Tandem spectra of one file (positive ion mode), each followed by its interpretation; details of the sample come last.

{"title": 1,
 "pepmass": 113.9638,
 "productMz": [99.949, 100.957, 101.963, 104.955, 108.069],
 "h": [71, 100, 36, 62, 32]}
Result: Likely inorganic or metal-containing ion. Observed at 741 s.

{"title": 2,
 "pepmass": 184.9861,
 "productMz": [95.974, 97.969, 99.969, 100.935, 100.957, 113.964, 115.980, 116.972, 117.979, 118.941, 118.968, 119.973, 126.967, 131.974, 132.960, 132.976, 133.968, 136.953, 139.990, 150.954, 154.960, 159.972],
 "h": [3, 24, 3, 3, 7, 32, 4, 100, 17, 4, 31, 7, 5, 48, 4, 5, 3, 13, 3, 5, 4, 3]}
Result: Likely inorganic or metal-containing ion. This scan alone may not settle the call. Observed at 745 s.

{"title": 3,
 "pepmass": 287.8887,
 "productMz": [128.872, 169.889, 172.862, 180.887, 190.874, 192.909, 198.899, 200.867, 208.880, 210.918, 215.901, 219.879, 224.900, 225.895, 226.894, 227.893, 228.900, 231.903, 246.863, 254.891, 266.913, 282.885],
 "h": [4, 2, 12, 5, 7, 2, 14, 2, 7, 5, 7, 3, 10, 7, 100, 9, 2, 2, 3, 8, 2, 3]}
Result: Likely inorganic or metal-containing ion. Observed at 754 s.

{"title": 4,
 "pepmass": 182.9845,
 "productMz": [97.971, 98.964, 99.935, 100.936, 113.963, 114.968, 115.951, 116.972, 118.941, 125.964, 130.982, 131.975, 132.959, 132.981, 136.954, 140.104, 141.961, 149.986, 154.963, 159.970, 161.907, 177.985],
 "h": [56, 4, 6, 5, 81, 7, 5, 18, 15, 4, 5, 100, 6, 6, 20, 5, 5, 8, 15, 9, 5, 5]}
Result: Likely inorganic or metal-containing ion. Observed at 783 s.

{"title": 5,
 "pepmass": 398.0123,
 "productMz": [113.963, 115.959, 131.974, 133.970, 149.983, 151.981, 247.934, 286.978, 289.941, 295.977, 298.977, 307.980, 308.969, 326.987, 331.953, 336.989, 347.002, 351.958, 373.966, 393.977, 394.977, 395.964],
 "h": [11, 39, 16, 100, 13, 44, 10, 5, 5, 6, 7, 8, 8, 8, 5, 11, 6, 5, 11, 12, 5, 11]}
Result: Likely inorganic or metal-containing ion. Observed at 770 s.

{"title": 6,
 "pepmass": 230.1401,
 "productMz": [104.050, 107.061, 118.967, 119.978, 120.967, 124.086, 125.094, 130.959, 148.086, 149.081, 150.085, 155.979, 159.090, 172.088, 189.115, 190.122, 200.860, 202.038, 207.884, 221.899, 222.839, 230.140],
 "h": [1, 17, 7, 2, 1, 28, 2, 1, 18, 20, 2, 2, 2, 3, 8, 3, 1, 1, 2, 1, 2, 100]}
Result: Tentative composition C12H16N5+. This ion alone may not settle the call. Observed at 740 s.
Peaks: 107.061 = C6H7N2+ | 124.086 = C6H10N3+ | 148.086 = C8H10N3+ (loss of C4H6N2) | 149.081 = C7H9N4+ (loss of C5H7N) | 172.088 = C10H10N3+ (loss of C2H6N2) | 230.140 = precursor

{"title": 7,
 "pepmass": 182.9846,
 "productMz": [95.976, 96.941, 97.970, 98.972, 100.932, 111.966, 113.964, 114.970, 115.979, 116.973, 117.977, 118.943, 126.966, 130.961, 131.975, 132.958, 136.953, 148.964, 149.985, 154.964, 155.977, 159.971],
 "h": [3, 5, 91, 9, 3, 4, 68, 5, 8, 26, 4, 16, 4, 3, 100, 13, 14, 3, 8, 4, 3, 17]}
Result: Likely inorganic or metal-containing ion. Observed at 751 s.

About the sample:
Species named by the depositors: Chordata
MS platform: maXis
Sample metadata: animal group: birds; method: C18 reverse phase, ESI positive, maXis Impact HD; health: no disease reported; extract: methanol (100%); material: feces (bile acid extract)
Title: TEST Bile Acids
Tags: Bile Acids
Accession: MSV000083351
